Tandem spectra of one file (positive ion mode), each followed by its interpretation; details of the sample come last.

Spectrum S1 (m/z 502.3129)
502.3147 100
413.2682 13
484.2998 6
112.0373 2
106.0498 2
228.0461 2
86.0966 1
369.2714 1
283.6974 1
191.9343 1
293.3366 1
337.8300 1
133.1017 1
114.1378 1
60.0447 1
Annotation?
Ion formula probably C27H45NNaO6+. A better scan would help confirm this. Observed at 279 s.
Annotated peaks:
m/z 60.0447 C2H6NO+
m/z 86.0966 C5H12N+
m/z 106.0498 C3H8NO3+
m/z 112.0373 C3H7NNaO2+
m/z 133.1017 C10H13+
m/z 502.3147 C27H45NNaO6+ precursor
Chance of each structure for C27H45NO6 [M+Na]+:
Ala-CA, CC(NC(=O)CCC(C)C1CCC2C3C(O)CC4CC(O)CCC4(C)C3CC(O)C12C)C(=O)O 9%
COC(=O)CNC(=O)CCC(C)C1CCC2C3C(O)CC4CC(O)CCC4(C)C3CC(O)C12C (in silico) 3%
CCNC(=O)OC1CCC2(C)C(C1)CC(O)C1C2CC(O)C2(C)C(C(C)CCC(=O)O)CCC12 3%
CNCC(=O)OC1CCC2(C)C(C1)CC(O)C1C2CC(O)C2(C)C(C(C)CCC(=O)O)CCC12 3%
other 82%

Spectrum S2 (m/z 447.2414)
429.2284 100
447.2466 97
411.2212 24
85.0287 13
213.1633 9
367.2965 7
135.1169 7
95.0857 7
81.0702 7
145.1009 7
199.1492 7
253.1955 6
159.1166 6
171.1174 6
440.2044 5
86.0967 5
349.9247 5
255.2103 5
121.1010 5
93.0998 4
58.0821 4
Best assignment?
Neutral losses: 2 H2O to 411.2212. By mass alone: 171.1174 C13H15+, 159.1166 C12H15+, 145.1009 C11H13+, 135.1169 C10H15+, 95.0857 C7H11+, 86.0967 C5H12N+, 85.0287 C4H5O2+, 81.0702 C6H9+. Observed at 273 s.

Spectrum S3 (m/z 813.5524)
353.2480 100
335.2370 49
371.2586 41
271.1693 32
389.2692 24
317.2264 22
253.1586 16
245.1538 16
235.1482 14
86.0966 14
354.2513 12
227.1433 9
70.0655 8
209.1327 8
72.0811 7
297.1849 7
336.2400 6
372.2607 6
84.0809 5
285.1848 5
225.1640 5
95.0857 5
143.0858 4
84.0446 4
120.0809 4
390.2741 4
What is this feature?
By mass alone: 86.0966 C5H12N+, 84.0809 C5H10N+, 72.0811 C4H10N+, 70.0655 C4H8N+. Observed at 277 s.

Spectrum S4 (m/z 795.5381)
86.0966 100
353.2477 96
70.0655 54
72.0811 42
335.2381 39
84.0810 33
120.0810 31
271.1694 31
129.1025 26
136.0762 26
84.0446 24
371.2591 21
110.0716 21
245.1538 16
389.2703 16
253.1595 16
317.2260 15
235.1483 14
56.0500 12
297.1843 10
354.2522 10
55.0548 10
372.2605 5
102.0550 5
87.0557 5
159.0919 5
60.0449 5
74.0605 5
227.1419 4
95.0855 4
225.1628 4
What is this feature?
By mass alone: 136.0762 C8H10NO+, 120.0810 C8H10N+, 110.0716 C5H8N3+, 102.0550 C4H8NO2+, 87.0557 C3H7N2O+, 86.0966 C5H12N+, 84.0810 C5H10N+, 84.0446 C4H6NO+, 72.0811 C4H10N+, 70.0655 C4H8N+, 56.0500 C3H6N+, 55.0548 C4H7+. Observed at 277 s.

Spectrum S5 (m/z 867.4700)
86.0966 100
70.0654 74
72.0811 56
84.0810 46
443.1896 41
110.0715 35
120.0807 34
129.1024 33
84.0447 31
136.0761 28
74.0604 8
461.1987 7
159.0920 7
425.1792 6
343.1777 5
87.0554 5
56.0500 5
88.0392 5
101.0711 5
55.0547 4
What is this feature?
By mass alone: 159.0920 C10H11N2+, 136.0761 C8H10NO+, 120.0807 C8H10N+, 110.0715 C5H8N3+, 87.0554 C3H7N2O+, 86.0966 C5H12N+, 84.0810 C5H10N+, 84.0447 C4H6NO+, 74.0604 C3H8NO+, 72.0811 C4H10N+, 70.0654 C4H8N+. Observed at 277 s.

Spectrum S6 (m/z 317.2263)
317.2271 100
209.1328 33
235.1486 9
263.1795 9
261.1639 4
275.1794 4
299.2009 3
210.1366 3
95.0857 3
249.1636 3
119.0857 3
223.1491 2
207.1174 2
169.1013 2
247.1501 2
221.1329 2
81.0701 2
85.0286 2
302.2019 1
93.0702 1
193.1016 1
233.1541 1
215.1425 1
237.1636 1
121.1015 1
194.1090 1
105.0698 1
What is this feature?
Ion formula probably C24H29+. Observed at 276 s.
Annotated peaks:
m/z 81.0701 C6H9+
m/z 93.0702 C7H9+
m/z 95.0857 C7H11+
m/z 105.0698 C8H9+
m/z 119.0857 C9H11+
m/z 121.1015 C9H13+
m/z 169.1013 C13H13+
m/z 193.1016 C15H13+
m/z 207.1174 C16H15+
m/z 209.1328 C16H17+
m/z 221.1329 C17H17+ (loss of C7H12)
m/z 223.1491 C17H19+ (loss of C7H10)
m/z 235.1486 C18H19+ (loss of C6H10)
m/z 237.1636 C18H21+ (loss of C6H8)
m/z 249.1636 C19H21+ (loss of C5H8)
m/z 261.1639 C20H21+ (loss of C4H8)
m/z 263.1795 C20H23+ (loss of C4H6)
m/z 275.1794 C21H23+ (loss of C3H6)
m/z 317.2271 C24H29+ precursor

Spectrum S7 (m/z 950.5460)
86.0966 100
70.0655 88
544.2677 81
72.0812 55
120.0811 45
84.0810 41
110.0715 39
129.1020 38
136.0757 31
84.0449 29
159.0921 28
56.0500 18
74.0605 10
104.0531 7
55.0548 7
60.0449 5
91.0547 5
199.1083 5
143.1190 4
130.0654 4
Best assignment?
By mass alone: 159.0921 C10H11N2+, 136.0757 C8H10NO+, 120.0811 C8H10N+, 110.0715 C5H8N3+, 86.0966 C5H12N+, 84.0810 C5H10N+, 84.0449 C4H6NO+, 74.0605 C3H8NO+, 72.0812 C4H10N+, 70.0655 C4H8N+, 60.0449 C2H6NO+, 56.0500 C3H6N+, 55.0548 C4H7+. Observed at 277 s.

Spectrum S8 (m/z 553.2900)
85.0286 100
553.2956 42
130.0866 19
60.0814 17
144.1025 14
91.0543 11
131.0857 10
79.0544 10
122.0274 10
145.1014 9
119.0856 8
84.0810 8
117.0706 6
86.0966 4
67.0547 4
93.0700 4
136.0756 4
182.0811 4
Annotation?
Formula candidates: C31H41N2O7+ 0.18. By mass alone: 145.1014 C11H13+, 144.1025 C7H14NO2+, 131.0857 C10H11+, 130.0866 C6H12NO2+, 119.0856 C9H11+, 117.0706 C9H9+, 91.0543 C7H7+, 85.0286 C4H5O2+, 84.0810 C5H10N+, 79.0544 C6H7+, 60.0814 C3H10N+. Observed at 280 s.

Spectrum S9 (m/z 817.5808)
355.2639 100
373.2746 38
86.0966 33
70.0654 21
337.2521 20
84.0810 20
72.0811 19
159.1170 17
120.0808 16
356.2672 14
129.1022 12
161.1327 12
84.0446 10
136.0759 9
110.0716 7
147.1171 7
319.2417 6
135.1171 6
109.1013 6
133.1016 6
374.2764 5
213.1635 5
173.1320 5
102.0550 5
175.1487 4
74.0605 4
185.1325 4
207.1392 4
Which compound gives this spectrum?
By mass alone: 161.1327 C12H17+, 159.1170 C12H15+, 147.1171 C11H15+, 136.0759 C8H10NO+, 135.1171 C10H15+, 133.1016 C10H13+, 120.0808 C8H10N+, 110.0716 C5H8N3+, 109.1013 C8H13+, 86.0966 C5H12N+, 84.0810 C5H10N+, 84.0446 C4H6NO+, 72.0811 C4H10N+, 70.0654 C4H8N+. Observed at 274 s.

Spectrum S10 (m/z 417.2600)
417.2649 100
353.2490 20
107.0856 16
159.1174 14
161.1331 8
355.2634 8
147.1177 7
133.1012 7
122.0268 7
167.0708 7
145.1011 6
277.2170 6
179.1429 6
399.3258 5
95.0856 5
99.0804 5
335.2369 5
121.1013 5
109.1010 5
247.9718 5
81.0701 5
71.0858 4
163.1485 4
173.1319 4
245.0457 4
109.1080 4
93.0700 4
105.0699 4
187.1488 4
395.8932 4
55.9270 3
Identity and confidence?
By mass alone: 167.0708 C9H11O3+, 163.1485 C12H19+, 161.1331 C12H17+, 159.1174 C12H15+, 147.1177 C11H15+, 145.1011 C11H13+, 133.1012 C10H13+, 121.1013 C9H13+, 109.1010 C8H13+, 107.0856 C8H11+, 105.0699 C8H9+, 99.0804 C6H11O+, 95.0856 C7H11+, 93.0700 C7H9+, 81.0701 C6H9+, 71.0858 C5H11+. Observed at 274 s.

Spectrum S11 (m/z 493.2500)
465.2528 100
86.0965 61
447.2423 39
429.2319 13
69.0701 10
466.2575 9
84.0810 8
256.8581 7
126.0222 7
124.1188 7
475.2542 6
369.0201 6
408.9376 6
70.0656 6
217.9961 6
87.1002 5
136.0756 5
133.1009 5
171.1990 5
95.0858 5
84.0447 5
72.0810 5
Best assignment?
Formula candidates: C32H33N2O3+ 0.40. By mass alone: 136.0756 C8H10NO+, 133.1009 C10H13+, 86.0965 C5H12N+, 84.0810 C5H10N+, 70.0656 C4H8N+, 69.0701 C5H9+. Observed at 272 s.

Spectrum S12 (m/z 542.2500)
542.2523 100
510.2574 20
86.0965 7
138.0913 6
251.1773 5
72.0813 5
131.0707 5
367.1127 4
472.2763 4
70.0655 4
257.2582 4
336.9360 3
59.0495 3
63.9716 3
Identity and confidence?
By mass alone: 138.0913 C8H12NO+, 131.0707 C6H11O3+, 86.0965 C5H12N+, 72.0813 C4H10N+, 70.0655 C4H8N+, 59.0495 C3H7O+. Observed at 279 s.

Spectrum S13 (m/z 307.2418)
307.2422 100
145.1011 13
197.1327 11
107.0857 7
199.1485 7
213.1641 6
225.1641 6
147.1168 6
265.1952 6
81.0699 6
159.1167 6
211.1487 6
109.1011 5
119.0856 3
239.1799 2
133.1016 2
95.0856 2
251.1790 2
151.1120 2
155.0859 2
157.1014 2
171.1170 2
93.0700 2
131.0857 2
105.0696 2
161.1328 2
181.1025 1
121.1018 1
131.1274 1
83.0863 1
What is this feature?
Ion formula probably C23H31+. Another ion of the same compound would help confirm this. Observed at 276 s.
Annotated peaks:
m/z 81.0699 C6H9+
m/z 83.0863 C6H11+
m/z 93.0700 C7H9+
m/z 95.0856 C7H11+
m/z 105.0696 C8H9+
m/z 107.0857 C8H11+
m/z 109.1011 C8H13+
m/z 119.0856 C9H11+
m/z 121.1018 C9H13+
m/z 131.0857 C10H11+
m/z 133.1016 C10H13+
m/z 145.1011 C11H13+
m/z 147.1168 C11H15+
m/z 155.0859 C12H11+
m/z 157.1014 C12H13+
m/z 159.1167 C12H15+
m/z 161.1328 C12H17+
m/z 171.1170 C13H15+
m/z 197.1327 C15H17+
m/z 199.1485 C15H19+
m/z 211.1487 C16H19+ (loss of C7H12)
m/z 213.1641 C16H21+ (loss of C7H10)
m/z 225.1641 C17H21+ (loss of C6H10)
m/z 239.1799 C18H23+ (loss of C5H8)
m/z 251.1790 C19H23+ (loss of C4H8)
m/z 265.1952 C20H25+ (loss of C3H6)
m/z 307.2422 C23H31+ precursor

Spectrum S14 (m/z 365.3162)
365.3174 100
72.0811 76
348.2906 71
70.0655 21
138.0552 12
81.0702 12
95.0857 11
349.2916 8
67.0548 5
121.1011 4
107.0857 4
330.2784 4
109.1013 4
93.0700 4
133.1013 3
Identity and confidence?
Tentatively the lipid FA 18:3;O amide of putrescine (C22H40N2O2, [M+H]+). Observed at 275 s.
Annotated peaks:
m/z 67.0548 C5H7+
m/z 70.0655 C4H8N+
m/z 72.0811 C4H10N+
m/z 81.0702 C6H9+
m/z 93.0700 C7H9+
m/z 95.0857 C7H11+
m/z 107.0857 C8H11+
m/z 109.1013 C8H13+
m/z 121.1011 C9H13+
m/z 133.1013 C10H13+
m/z 138.0552 C7H8NO2+
m/z 330.2784 C22H36NO+ (loss of H2O + NH3)
m/z 348.2906 C22H38NO2+ (loss of NH3)
m/z 365.3174 C22H41N2O2+ precursor

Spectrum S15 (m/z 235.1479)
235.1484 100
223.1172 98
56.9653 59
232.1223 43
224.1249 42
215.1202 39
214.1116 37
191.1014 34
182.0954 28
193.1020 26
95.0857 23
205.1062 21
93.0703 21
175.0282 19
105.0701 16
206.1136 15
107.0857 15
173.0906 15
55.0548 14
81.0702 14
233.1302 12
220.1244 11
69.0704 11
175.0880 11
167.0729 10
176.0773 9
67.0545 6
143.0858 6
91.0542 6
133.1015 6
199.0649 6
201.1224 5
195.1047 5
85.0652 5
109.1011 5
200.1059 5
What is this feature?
Neutral losses: C3H6 to 193.1020. By mass alone: 143.0858 C11H11+, 133.1015 C10H13+, 105.0701 C8H9+, 93.0703 C7H9+, 91.0542 C7H7+, 85.0652 C5H9O+, 81.0702 C6H9+, 69.0704 C5H9+, 67.0545 C5H7+, 55.0548 C4H7+. Observed at 277 s.

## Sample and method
Species: Mus musculus
Instrument: Q Exactive
Sample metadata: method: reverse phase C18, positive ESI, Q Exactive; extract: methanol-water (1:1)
Data set: ABX 3D Mouse Plates 1-16
Accession: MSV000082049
